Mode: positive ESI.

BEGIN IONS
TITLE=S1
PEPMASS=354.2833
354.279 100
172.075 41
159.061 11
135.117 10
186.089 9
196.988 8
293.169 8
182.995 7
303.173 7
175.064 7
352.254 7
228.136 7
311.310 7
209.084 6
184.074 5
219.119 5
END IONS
Ion formula C24H36NO+; adduct and structure open. This scan alone may not settle the call. Elutes at 345 s.

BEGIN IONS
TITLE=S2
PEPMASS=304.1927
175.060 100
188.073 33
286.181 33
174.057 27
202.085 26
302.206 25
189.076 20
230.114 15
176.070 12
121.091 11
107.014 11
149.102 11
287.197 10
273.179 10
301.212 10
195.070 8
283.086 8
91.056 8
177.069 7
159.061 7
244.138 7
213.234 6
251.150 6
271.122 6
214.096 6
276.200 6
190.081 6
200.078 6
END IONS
Tentative composition C18H26NO3+. Elutes at 316 s.

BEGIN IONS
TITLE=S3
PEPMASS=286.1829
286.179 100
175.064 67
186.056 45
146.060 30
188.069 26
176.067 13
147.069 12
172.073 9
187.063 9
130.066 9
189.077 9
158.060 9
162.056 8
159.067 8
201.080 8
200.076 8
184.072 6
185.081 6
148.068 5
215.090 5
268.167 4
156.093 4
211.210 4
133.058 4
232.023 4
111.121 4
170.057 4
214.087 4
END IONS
Ion C18H24NO2+, likely [M+H]+ of C18H23NO2; structure open. Class: Quinolines and derivatives. Elutes at 336 s.
Candidates for C18H23NO2 [M+H]+, with the chance of each: 1-hydroxy-2-(non-1-en-1-yl)quinolin-4-one, CCCCCCCC=Cc1cc(=O)c2ccccc2n1O 30%; CCCCCCCC=Cc1[nH]c2ccccc2c(=O)c1O (in silico) 12%; not listed 58%
Peaks: 286.179: precursor; 268.167: C18H22NO+; 214.087: C13H12NO2+; 188.069: C11H10NO2+; 186.056: C11H8NO2+; 162.056: C9H8NO2+; 158.060: C10H8NO+; 146.060: C9H8NO+; 130.066: C9H8N+

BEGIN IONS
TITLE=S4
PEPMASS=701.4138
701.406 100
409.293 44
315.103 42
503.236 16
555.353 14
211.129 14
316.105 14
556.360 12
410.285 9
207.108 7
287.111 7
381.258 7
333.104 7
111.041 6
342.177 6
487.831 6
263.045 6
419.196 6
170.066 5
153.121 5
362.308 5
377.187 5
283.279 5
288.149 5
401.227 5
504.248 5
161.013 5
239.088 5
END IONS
Ion C34H62NaO13+, likely [M+Na]+ of C34H62O13; structure open. Class: Fatty Acyls. This scan alone may not settle the call. Elutes at 332 s.
Candidates for C34H62O13 [M+Na]+, with the chance of each: CCCCCCCCCC(CC(=O)O)OC(=O)CC(CCCCCCC)OC1OC(C)C(O)C(O)C1OC1OC(C)C(O)C(O)C1O 28%; not listed 72%
Peaks: 701.406: precursor; 333.104: C10H21O12+; 211.129: C10H20NaO3+; 111.041: C4H8NaO2+

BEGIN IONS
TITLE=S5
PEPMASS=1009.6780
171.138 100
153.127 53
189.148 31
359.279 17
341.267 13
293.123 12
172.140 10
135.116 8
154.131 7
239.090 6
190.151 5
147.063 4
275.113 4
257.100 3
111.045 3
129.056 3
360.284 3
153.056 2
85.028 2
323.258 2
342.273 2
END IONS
[2M+H]+ of C26H48O9; a weak lead is Rha-C10-C10, CCCCCCCC(CC(=O)O)OC(=O)CC(CCCCCCC)OC1OC(C)C(O)C(O)C1O or something close to it. Another ion of the same compound would help confirm this. Elutes at 324 s.
Peaks: 359.279: C20H39O5+; 341.267: C20H37O4+; 293.123: C12H21O8+; 239.090: C12H15O5+; 189.148: C10H21O3+; 171.138: C10H19O2+; 153.127: C10H17O+; 147.063: C6H11O4+; 135.116: C10H15+

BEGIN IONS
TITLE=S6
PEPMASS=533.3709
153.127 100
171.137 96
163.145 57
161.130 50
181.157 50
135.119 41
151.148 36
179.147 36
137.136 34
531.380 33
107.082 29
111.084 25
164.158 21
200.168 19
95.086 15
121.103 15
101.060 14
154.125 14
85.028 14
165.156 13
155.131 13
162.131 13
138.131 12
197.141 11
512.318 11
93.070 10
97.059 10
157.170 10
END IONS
Tentative composition C28H53O9+. This scan alone may not settle the call. Much of the strong signal is not assigned to this ion. Elutes at 333 s.

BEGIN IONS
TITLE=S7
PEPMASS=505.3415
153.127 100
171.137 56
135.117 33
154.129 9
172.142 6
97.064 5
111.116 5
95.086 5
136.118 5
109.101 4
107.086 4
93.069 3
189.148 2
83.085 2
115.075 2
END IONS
Likely Rha-C10-C10, CCCCCCCC(CC(=O)O)OC(=O)CC(CCCCCCC)OC1OC(C)C(O)C(O)C1O or a close isomer (C26H48O9, [M+H]+). Class: Fatty Acyls. Elutes at 324 s.
Candidates for C26H48O9 [M+H]+, with the chance of each: Rha-C10-C10, CCCCCCCC(CC(=O)O)OC(=O)CC(CCCCCCC)OC1OC(C)C(O)C(O)C1O 80%; not listed 20%
Peaks: 171.137: C10H19O2+; 153.127: C10H17O+; 135.117: C10H15+; 111.116: C8H15+; 97.064: C6H9O+; 95.086: C7H11+

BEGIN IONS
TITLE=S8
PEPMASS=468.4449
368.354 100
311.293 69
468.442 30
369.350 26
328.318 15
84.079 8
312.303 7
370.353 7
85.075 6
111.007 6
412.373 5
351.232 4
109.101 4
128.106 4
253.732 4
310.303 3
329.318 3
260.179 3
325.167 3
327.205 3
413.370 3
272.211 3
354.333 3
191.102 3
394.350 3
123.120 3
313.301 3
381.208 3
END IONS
[M+H]+ of C29H57NO3; a weak lead is CCCCCCCCCCCCCCCCCC(=O)OCCN1C(C)(C)CC(O)CC1(C)C or something close to it. Elutes at 353 s.
Candidates for C29H57NO3 [M+H]+, with the chance of each: CCCCCCCCCCCCCCCCCC(=O)OCCN1C(C)(C)CC(O)CC1(C)C 60%; not listed 40%
Peaks: 468.442: precursor; 369.350: C27H45+; 368.354: C23H46NO2+; 328.318: C20H42NO2+; 311.293: C20H39O2+; 84.079: C5H10N+

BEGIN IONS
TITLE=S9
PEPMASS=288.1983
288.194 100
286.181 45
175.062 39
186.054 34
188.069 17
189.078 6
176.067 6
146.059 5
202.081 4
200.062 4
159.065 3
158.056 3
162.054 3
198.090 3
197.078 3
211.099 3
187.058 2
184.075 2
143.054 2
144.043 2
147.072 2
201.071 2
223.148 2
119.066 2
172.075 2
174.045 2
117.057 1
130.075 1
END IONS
Probably not a sample metabolite as such: calcium adduct ion, CaC17H30N+. Elutes at 318 s.

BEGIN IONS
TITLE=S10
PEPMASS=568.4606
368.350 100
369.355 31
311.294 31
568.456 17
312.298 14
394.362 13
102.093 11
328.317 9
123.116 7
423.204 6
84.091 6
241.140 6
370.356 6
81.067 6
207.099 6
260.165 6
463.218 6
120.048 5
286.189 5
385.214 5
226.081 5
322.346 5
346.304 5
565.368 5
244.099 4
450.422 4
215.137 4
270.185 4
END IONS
Ion C33H62NO6+, likely [M+H]+ of C33H61NO6; structure open. This scan alone may not settle the call. Elutes at 360 s.
Candidates for C33H61NO6 [M+H]+, with the chance of each: CCCCCCCCCCCCCCCCCC(=O)OCCN1C(C)(C)CC(OC(=O)CCC(=O)O)CC1(C)C (in silico) 15%; not listed 85%
Peaks: 568.456: precursor; 368.350: C23H46NO2+; 328.317: C20H42NO2+; 322.346: C22H44N+; 311.294: C20H39O2+; 270.185: C18H24NO+; 260.165: C16H22NO2+; 123.116: C9H15+; 102.093: C5H12NO+

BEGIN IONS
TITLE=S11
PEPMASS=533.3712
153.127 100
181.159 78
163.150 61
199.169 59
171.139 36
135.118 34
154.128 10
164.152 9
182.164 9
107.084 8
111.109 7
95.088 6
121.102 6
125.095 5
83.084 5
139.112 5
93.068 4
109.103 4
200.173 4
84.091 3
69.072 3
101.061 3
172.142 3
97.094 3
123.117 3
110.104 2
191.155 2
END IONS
[M+H]+ of C28H52O9; a weak lead is CCCCCCCCCC(CC(=O)OC(CCCCCCC)CC(=O)O)OC1OC(C)C(O)C(O)C1O or something close to it. Class: Fatty Acyls. Elutes at 355 s.
Candidates for C28H52O9 [M+H]+, with the chance of each: CCCCCCCCCC(CC(=O)OC(CCCCCCC)CC(=O)O)OC1OC(C)C(O)C(O)C1O 26%; CCCCCCCCCC(CC(=O)O)OC(=O)CC(CCCCCCC)OC1OC(C)C(O)C(O)C1O 18%; not listed 56%
Peaks: 199.169: C12H23O2+; 181.159: C12H21O+; 171.139: C10H19O2+; 163.150: C12H19+; 153.127: C10H17O+; 139.112: C9H15O+; 135.118: C10H15+; 125.095: C8H13O+; 121.102: C9H13+; 107.084: C8H11+; 83.084: C6H11+

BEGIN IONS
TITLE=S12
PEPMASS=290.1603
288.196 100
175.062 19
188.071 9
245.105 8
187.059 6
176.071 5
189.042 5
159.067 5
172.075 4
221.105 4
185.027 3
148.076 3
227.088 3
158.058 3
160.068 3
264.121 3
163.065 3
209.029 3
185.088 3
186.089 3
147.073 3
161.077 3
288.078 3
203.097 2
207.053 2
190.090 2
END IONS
Probably not a sample metabolite as such: calcium adduct ion, CaC13H29NOCl+. Elutes at 325 s.

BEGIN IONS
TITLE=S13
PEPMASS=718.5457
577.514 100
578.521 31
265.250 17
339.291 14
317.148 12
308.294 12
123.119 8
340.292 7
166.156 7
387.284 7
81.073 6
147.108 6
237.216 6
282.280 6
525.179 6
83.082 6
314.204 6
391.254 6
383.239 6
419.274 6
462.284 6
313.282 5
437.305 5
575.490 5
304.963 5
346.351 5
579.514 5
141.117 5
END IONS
Tentative composition C39H77NO8P+. Elutes at 370 s.
Peaks: 579.514: C33H72O5P+; 437.305: C22H46O6P+; 346.351: C24H44N+; 339.291: C21H39O3+; 308.294: C20H38NO+; 282.280: C18H36NO+; 265.250: C18H33O+

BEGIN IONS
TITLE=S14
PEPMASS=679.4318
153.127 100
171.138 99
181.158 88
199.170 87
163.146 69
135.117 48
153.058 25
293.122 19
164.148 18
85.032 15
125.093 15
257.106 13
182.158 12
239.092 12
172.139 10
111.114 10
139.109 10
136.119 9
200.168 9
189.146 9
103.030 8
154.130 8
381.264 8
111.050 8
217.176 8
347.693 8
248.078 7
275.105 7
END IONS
[M+H]+ of C34H62O13; a weak lead is CCCCCCCCCC(CC(=O)O)OC(=O)CC(CCCCCCC)OC1OC(C)C(O)C(O)C1OC1OC(C)C(O)C(O)C1O or something close to it. This scan alone may not settle the call. Elutes at 332 s.
Candidates for C34H62O13 [M+H]+, with the chance of each: CCCCCCCCCC(CC(=O)O)OC(=O)CC(CCCCCCC)OC1OC(C)C(O)C(O)C1OC1OC(C)C(O)C(O)C1O 13%; CCCCCCCCCC(CC(=O)OC(CCCCCCC)CC(=O)O)OC1OC(C)C(O)C(O)C1OC1OC(C)C(O)C(O)C1O 11%; CCCCCCCCCC(CC(=O)O)OC(=O)CC(CCCCCCC)OC1OC(C)C(O)C(OC2OC(C)C(O)C(O)C2O)C1O 3%; not listed 73%
Peaks: 381.264: C22H37O5+; 293.122: C12H21O8+; 275.105: C19H15O2+; 239.092: C12H15O5+; 199.170: C12H23O2+; 181.158: C12H21O+; 171.138: C10H19O2+; 163.146: C12H19+; 153.127: C10H17O+; 135.117: C10H15+

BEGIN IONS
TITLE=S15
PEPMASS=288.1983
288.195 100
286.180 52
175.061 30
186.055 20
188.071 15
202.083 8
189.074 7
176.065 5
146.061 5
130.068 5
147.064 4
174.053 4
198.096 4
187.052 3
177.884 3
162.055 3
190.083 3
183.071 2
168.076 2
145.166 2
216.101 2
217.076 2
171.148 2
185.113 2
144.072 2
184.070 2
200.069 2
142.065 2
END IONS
Probably not a sample metabolite as such: calcium adduct ion, CaC17H30N+. Elutes at 347 s.

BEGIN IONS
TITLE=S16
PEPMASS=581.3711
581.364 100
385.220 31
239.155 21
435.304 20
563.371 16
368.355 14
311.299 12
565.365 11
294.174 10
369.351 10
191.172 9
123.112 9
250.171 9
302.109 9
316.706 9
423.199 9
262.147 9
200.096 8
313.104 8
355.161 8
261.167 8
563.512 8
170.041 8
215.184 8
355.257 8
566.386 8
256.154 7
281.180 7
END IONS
Tentative composition C30H54NaO9+. This scan alone may not settle the call. Elutes at 374 s.

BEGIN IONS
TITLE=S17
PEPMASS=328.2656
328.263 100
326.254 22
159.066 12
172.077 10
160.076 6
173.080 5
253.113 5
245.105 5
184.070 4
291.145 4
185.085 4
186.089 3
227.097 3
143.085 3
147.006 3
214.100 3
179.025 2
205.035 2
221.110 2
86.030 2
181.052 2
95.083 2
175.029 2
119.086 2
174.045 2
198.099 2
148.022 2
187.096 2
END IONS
Tentative composition C22H34NO+. This scan alone may not settle the call. Elutes at 343 s.

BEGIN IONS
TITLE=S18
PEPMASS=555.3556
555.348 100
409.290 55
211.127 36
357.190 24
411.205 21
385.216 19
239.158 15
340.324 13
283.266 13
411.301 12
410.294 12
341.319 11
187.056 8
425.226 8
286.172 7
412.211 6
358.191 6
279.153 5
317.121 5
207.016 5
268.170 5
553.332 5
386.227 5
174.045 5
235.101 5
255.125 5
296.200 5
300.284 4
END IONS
[M+Na]+ of C28H52O9; a weak lead is CCCCCCCCCC(CC(=O)O)OC(=O)CC(CCCCCCC)OC1OC(C)C(O)C(O)C1O or something close to it. This scan alone may not settle the call. Elutes at 351 s.
Candidates for C28H52O9 [M+Na]+, with the chance of each: CCCCCCCCCC(CC(=O)O)OC(=O)CC(CCCCCCC)OC1OC(C)C(O)C(O)C1O 34%; CCCCCCCCCC(CC(=O)OC(CCCCCCC)CC(=O)O)OC1OC(C)C(O)C(O)C1O 11%; not listed 55%
Peaks: 555.348: precursor; 409.290: C22H42NaO5+; 385.216: C18H34NaO7+; 283.266: C18H35O2+; 255.125: C13H19O5+; 207.016: C6H7O8+

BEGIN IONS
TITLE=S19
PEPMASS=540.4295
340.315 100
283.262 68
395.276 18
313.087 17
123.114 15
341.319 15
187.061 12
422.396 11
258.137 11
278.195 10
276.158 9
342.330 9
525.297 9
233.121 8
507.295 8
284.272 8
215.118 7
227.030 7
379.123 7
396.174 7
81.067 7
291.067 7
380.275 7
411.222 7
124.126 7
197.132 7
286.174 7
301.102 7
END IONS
Ion formula C31H58NO6+; adduct and structure open. This scan alone may not settle the call. Elutes at 333 s.

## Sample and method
Species: Pseudomonas aeruginosa
Mass spectrometer: microTOF LC
Study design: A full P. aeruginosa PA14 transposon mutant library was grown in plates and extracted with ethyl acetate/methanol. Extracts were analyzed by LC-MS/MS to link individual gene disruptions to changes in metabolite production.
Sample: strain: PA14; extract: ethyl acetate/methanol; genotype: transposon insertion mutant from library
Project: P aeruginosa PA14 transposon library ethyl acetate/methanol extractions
